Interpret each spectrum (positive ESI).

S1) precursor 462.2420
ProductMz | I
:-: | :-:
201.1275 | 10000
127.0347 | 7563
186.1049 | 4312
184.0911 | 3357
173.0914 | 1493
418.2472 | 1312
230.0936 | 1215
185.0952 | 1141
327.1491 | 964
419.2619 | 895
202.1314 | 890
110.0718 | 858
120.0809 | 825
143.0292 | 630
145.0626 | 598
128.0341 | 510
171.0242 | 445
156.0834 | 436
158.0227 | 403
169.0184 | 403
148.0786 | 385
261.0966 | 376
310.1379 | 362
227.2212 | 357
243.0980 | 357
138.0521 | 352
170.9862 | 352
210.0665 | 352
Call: By mass alone: 128.0341 C5H6NO3+, 120.0809 C8H10N+. Eluted at 220 s.

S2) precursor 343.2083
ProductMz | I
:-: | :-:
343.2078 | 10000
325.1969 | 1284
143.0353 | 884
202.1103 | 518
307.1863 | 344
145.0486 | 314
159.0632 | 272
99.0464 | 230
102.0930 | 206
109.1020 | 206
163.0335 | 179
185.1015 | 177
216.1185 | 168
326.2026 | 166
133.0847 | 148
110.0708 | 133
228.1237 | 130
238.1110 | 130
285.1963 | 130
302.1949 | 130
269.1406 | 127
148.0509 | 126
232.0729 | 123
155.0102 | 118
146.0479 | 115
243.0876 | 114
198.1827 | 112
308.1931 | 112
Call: Ion formula C16H32NaO6+; adduct and structure open. A better scan would help confirm this. Eluted at 221 s.

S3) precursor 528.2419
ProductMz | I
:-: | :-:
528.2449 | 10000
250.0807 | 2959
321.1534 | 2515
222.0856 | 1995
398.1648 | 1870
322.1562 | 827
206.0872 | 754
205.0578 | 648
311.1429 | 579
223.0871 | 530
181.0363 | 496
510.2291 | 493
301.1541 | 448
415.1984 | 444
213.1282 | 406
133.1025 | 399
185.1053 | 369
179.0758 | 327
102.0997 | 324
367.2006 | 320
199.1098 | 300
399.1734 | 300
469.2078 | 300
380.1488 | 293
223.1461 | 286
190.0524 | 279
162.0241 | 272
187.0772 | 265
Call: Ion C24H35N5NaO7+, likely [M+Na]+ of C24H35N5O7; structure open. Class: Carboxylic acids and derivatives. Eluted at 221 s.
Peaks:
  528.2449: C24H35N5NaO7+ precursor
  399.1734: C14H26N5NaO7+•
  398.1648: C14H25N5NaO7+
  321.1534: C13H22N4NaO4+
  213.1282: C15H17O+
  199.1098: C12H16NaO+
  187.0772: C12H11O2+
  185.1053: C10H14N2Na+
  181.0363: C6H5N4O3+
  133.1025: C10H13+

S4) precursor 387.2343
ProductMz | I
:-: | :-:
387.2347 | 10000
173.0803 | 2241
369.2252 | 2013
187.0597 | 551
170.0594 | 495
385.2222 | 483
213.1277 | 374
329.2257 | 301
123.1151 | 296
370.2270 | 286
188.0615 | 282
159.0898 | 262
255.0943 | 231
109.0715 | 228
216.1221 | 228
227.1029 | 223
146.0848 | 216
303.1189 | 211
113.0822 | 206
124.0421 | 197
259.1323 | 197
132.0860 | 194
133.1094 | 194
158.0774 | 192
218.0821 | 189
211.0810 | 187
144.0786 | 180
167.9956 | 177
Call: Ion C18H36NaO7+, likely [M+Na]+ of C18H36O7; structure open. Class: Fatty Acyls. A better scan would help confirm this. Eluted at 223 s.
Peaks:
  387.2347: C18H36NaO7+ precursor
  369.2252: C18H34NaO6+ loss of H2O
  211.0810: C7H15O7+
  187.0597: C8H11O5+
  173.0803: C8H13O4+
Ranked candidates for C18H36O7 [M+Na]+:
  [(2R,3R,4R,5S)-2,3,4,5,6-pentahydroxyhexyl] dodecanoate, CCCCCCCCCCCC(=O)OCC(O)C(O)C(O)C(O)CO (0.12)
  CCCCCCCCCCCC(=O)OC(CO)C(O)C(O)C(O)CO (0.12)
  CCCCCCCCCCCC(=O)OC(C(O)CO)C(O)C(O)CO (0.04)
  none of these (0.72)

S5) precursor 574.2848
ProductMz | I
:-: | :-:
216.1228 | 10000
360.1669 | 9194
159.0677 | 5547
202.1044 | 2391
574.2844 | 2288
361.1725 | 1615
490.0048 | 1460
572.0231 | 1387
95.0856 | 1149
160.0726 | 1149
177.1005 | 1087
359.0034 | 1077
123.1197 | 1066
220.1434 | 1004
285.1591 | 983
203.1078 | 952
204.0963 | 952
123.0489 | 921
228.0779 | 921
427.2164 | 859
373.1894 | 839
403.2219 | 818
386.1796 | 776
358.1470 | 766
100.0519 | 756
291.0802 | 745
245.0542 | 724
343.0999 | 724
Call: Best ion formula, uncertain: C27H44NO12+. A better scan would help confirm this. Eluted at 227 s.
Peaks:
  574.2844: C27H44NO12+ precursor
  427.2164: C18H35O11+
  373.1894: C18H29O8+
  360.1669: C16H26NO8+
  216.1228: C10H18NO4+
  159.0677: C10H9NO+•
  95.0856: C7H11+

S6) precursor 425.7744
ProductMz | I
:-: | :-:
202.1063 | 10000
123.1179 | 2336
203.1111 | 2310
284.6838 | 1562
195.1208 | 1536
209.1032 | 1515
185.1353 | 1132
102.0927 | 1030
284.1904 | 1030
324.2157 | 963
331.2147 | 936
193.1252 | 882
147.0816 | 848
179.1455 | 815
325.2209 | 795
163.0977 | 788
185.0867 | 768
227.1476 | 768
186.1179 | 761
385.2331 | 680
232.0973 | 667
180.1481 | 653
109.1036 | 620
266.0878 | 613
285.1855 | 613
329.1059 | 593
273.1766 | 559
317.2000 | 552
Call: By mass alone: 123.1179 C9H15+, 102.0927 C5H12NO+. Eluted at 228 s.

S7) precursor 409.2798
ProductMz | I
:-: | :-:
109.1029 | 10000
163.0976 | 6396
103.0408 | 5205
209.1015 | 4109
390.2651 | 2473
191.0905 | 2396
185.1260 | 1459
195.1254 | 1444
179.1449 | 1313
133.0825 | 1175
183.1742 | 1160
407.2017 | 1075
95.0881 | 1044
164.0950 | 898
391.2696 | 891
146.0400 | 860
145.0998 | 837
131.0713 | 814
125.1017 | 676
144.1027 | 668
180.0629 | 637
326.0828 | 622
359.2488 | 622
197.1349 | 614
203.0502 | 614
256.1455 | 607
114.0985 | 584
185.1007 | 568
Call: Best ion formula, uncertain: C20H41O8+. This ion alone may not settle the call. Much of the strong signal is not assigned to this ion. Eluted at 232 s.

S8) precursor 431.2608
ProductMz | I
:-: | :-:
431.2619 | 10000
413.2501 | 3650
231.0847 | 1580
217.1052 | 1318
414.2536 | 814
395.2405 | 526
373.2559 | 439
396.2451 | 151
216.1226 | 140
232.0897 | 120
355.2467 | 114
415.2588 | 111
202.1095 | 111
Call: Ion C20H40NaO8+, likely [M+Na]+ of C20H40O8; structure open. A better scan would help confirm this. Eluted at 233 s.
Peaks:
  431.2619: C20H40NaO8+ precursor
  413.2501: C20H38NaO7+ loss of H2O
  373.2559: C18H38NaO6+ loss of C2H2O2
  231.0847: C8H16NaO6+
  217.1052: C8H18NaO5+

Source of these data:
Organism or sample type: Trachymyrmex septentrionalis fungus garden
Acquired on: maXis
Sample: extract: dichloromethane:methanol 2:1; material: fungus garden; method: C18 reversed phase, ESI positive, maXis Q-TOF
Project: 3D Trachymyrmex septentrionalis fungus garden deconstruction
